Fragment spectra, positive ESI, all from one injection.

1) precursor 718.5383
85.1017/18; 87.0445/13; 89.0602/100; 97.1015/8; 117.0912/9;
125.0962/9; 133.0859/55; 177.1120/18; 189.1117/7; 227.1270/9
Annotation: Candidate ion formulas, none certain: C39H77NO8P+ (94% of fragment height). If right, neutral C39H76NO8P, [M+H]+. Assuming C39H77NO8P+: fragments: 227.1270 C12H19O4+, 87.0445 C4H7O2+, 85.1017 C6H13+. tR 5.4 min.

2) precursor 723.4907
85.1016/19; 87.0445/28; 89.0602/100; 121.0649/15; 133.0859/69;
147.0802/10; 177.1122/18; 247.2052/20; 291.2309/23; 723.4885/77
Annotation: Small ions: 133.0859 C6H13O3+, 121.0649 C8H9O+, 89.0602 C4H9O2+, 87.0445 C4H7O2+, 85.1016 C6H13+. Candidate ion formulas, none certain: C36H72N2O10P+ (97% of fragment height). tR 5.4 min.

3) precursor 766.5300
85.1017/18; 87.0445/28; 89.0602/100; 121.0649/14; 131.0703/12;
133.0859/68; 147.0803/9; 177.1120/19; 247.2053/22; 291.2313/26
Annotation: Tentatively CCCCCCCCCc1ccc(OCCOCCOCCOCCOCCOCCOCCOCCOCCOCCOCCOCCO)cc1 or a related isomer (C39H72O13, [M+NH4]+). tR 5.4 min.
Structure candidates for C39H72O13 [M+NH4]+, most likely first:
  CCCCCCCCCc1ccc(OCCOCCOCCOCCOCCOCCOCCOCCOCCOCCOCCOCCO)cc1 (0.33)
  CCCCCCC(C)(C)c1ccc(OCCOCCOCCOCCOCCOCCOCCOCCOCCOCCOCCOCCO)cc1 (0.04)
  not listed (0.63)

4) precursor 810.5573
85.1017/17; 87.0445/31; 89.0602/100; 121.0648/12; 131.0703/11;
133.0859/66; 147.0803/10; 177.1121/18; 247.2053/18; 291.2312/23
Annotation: Tentatively CCCCCCCCCc1ccc(OCCOCCOCCOCCOCCOCCOCCOCCOCCOCCOCCOCCOCCO)cc1 or a related isomer (C41H76O14, [M+NH4]+). Likely class: Phenol ethers. tR 5.4 min.
Structure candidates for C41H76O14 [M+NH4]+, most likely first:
  CCCCCCCCCc1ccc(OCCOCCOCCOCCOCCOCCOCCOCCOCCOCCOCCOCCOCCO)cc1 (0.23)
  CCCCCCC(C)(C)c1ccc(OCCOCCOCCOCCOCCOCCOCCOCCOCCOCCOCCOCCOCCO)cc1 (0.05)
  CCC(C)CCC(CC)c1ccc(OCCOCCOCCOCCOCCOCCOCCOCCOCCOCCOCCOCCOCCO)cc1 (0.05)
  CCCCCC(C)(CC)c1ccc(OCCOCCOCCOCCOCCOCCOCCOCCOCCOCCOCCOCCOCCO)cc1 (0.03)
  not listed (0.64)

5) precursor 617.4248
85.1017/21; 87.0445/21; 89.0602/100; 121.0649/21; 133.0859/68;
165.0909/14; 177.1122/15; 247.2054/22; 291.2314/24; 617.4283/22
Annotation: Likely Nonoxynol-9, CCCCCCCCCc1ccc(OCCOCCOCCOCCOCCOCCOCCOCCOCCO)cc1 (C33H60O10, [M+H]+). Likely class: Phenol ethers. tR 5.4 min.
Structure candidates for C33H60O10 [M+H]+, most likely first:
  Nonoxynol-9, CCCCCCCCCc1ccc(OCCOCCOCCOCCOCCOCCOCCOCCOCCO)cc1 (0.72)
  CCC(C)CC(C)(CC)c1ccc(OCCOCCOCCOCCOCCOCCOCCOCCOCCO)cc1 (0.04)
  not listed (0.24)

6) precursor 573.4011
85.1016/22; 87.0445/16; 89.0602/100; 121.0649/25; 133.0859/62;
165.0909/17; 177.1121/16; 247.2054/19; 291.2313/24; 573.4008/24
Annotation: Best ion formula, uncertain: C31H57O9+. This ion alone may not settle the call. tR 5.4 min.

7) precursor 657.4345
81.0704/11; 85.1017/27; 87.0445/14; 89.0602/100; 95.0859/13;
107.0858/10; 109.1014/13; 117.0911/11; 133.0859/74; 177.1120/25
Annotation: Candidate ion formulas, none certain: C39H61O8+ (96% of fragment height). If right, neutral C39H60O8, [M+H]+. Assuming C39H61O8+: main product ions: 95.0859 C7H11+, 87.0445 C4H7O2+, 85.1017 C6H13+. tR 5.5 min.

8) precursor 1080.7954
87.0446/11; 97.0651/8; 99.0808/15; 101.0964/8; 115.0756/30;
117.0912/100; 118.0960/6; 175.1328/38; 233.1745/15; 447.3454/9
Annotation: Tentatively CC(O)COC(C)COC(C)COC(C)COC(C)COC(C)COC(C)COC(C)COC(C)COC(C)COC(C)COC(C)COC(C)COC(C)COC(C)COC(C)COC(C)COC(C)CO (C54H110O19, [M+NH4]+). Likely class: Organooxygen compounds. tR 5.6 min.
Structure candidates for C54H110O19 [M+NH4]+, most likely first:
  CC(O)COC(C)COC(C)COC(C)COC(C)COC(C)COC(C)COC(C)COC(C)COC(C)COC(C)COC(C)COC(C)COC(C)COC(C)COC(C)COC(C)COC(C)CO (0.64)
  not listed (0.36)

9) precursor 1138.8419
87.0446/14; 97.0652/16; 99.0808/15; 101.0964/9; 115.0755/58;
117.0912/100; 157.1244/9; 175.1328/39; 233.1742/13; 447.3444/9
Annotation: Main product ions: 117.0912 C6H13O2+, 115.0755 C6H11O2+. Tentatively CC(O)COC(C)COC(C)COC(C)COC(C)COC(C)COC(C)COC(C)COC(C)COC(C)COC(C)COC(C)COC(C)COC(C)COC(C)COC(C)COC(C)COC(C)COC(C)CO (C57H116O20, [M+NH4]+). tR 5.8 min.
Structure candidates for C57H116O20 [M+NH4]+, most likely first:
  CC(O)COC(C)COC(C)COC(C)COC(C)COC(C)COC(C)COC(C)COC(C)COC(C)COC(C)COC(C)COC(C)COC(C)COC(C)COC(C)COC(C)COC(C)COC(C)CO (0.62)
  not listed (0.38)

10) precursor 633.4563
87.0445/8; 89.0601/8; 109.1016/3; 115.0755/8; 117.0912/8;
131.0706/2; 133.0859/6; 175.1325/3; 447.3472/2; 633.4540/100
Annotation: Ion C32H66NaO10+, likely [M+Na]+ of C32H66O10; structure open. Likely class: Organooxygen compounds. This ion alone may not settle the call. tR 5.8 min.

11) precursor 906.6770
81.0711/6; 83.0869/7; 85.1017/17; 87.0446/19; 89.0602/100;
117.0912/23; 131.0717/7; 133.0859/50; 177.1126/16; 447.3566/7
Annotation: Small ions: 133.0859 C6H13O3+, 117.0912 C6H13O2+, 89.0602 C4H9O2+, 87.0446 C4H7O2+, 85.1017 C6H13+. tR 5.8 min.

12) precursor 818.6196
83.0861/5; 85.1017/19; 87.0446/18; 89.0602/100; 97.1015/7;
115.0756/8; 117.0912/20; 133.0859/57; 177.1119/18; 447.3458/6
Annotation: Ion C41H88NO14+, likely [M+NH4]+ of C41H84O14; structure open. tR 5.8 min.
Structure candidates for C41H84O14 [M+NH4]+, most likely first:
  CCCCCCCCCCCCCCCOCCOCCOCCOCCOCCOCCOCCOCCOCCOCCOCCOCCOCCO (0.50)
  not listed (0.50)

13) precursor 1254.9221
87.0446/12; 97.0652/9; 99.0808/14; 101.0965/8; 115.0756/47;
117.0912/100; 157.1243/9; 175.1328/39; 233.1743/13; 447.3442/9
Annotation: Fragment formulas: 233.1743 C12H25O4+, 175.1328 C9H19O3+, 117.0912 C6H13O2+, 115.0756 C6H11O2+, 99.0808 C6H11O+, 87.0446 C4H7O2+. Likely CC(O)COC(C)COC(C)COC(C)COC(C)COC(C)COC(C)COC(C)COC(C)COC(C)COC(C)COC(C)COC(C)COC(C)COC(C)COC(C)COC(C)COC(C)COC(C)COC(C)COC(C)CO (C63H128O22, [M+NH4]+). tR 5.9 min.
Structure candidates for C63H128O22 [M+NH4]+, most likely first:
  CC(O)COC(C)COC(C)COC(C)COC(C)COC(C)COC(C)COC(C)COC(C)COC(C)COC(C)COC(C)COC(C)COC(C)COC(C)COC(C)COC(C)COC(C)COC(C)COC(C)COC(C)CO (0.76)
  not listed (0.24)

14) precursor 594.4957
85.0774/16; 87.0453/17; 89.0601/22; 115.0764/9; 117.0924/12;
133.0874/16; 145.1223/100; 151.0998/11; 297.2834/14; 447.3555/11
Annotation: Small ions: 145.1223 C8H17O2+, 89.0601 C4H9O2+. tR 5.9 min.

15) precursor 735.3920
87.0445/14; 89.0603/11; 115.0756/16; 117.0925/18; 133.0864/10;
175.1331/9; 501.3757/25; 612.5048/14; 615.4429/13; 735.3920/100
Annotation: Small ions: 133.0864 C6H13O3+, 115.0756 C6H11O2+, 89.0603 C4H9O2+, 87.0445 C4H7O2+. tR 6.1 min.

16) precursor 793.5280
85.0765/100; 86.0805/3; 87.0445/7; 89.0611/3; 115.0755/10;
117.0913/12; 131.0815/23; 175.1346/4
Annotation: Small ions: 131.0815 C5H11N2O2+, 117.0913 C6H13O2+, 115.0755 C6H11O2+, 87.0445 C4H7O2+, 85.0765 C4H9N2+. tR 6.1 min.

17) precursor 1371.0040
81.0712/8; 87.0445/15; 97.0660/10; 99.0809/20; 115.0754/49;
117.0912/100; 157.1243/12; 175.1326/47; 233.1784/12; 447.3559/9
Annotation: Likely CC(O)COC(C)COC(C)COC(C)COC(C)COC(C)COC(C)COC(C)COC(C)COC(C)COC(C)COC(C)COC(C)COC(C)COC(C)COC(C)COC(C)COC(C)COC(C)COC(C)COC(C)COC(C)COC(C)CO (C69H140O24, [M+NH4]+). tR 6.1 min.
Structure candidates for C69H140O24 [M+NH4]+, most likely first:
  CC(O)COC(C)COC(C)COC(C)COC(C)COC(C)COC(C)COC(C)COC(C)COC(C)COC(C)COC(C)COC(C)COC(C)COC(C)COC(C)COC(C)COC(C)COC(C)COC(C)COC(C)COC(C)COC(C)CO (0.72)
  not listed (0.28)

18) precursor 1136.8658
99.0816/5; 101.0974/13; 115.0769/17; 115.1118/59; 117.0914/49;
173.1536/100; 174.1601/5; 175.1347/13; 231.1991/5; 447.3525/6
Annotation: Small ions: 173.1536 C10H21O2+, 117.0914 C6H13O2+, 115.1118 C7H15O+. tR 6.4 min.

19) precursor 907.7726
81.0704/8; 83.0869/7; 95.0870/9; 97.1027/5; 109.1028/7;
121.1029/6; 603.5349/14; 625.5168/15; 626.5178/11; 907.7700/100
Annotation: Small ions: 81.0704 C6H9+. tR 7.3 min.

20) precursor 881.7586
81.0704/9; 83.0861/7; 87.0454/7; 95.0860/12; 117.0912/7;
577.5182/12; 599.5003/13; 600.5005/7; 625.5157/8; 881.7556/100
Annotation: Ion C55H102NaO6+, likely [M+Na]+ of C55H102O6; structure open. Likely class: Glycerolipids. This scan alone may not settle the call. tR 7.4 min.

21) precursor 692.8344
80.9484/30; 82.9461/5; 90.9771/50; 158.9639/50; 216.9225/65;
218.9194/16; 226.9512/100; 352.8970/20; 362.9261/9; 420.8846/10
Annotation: Likely inorganic or metal-containing ion. tR 7.8 min.

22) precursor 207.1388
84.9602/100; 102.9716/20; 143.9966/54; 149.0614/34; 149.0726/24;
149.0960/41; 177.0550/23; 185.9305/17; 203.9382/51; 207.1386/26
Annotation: Small ions: 149.0960 C10H13O+. tR 8.2 min.

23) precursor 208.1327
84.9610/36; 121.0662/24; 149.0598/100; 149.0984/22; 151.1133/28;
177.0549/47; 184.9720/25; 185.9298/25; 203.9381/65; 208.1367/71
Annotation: Neutral losses: C3H9N to 149.0598. tR 8.8 min.

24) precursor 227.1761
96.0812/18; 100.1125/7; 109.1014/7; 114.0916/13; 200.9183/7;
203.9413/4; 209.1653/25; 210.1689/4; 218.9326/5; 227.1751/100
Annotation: Neutral losses: H2O to 209.1653. Best ion formula, uncertain: C12H23N2O2+. This scan alone may not settle the call. tR 8.9 min.

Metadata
Study organism: Bike
Acquired on: Q Exactive
Preparation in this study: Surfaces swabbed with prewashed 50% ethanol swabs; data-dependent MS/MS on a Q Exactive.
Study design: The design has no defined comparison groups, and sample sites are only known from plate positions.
Extract: 50% ethanol swab
Material: swab of bike, helmet or lock surface
Setting: bike and helmet surfaces
Data set: Wide MS Course Human Habitat Group 1
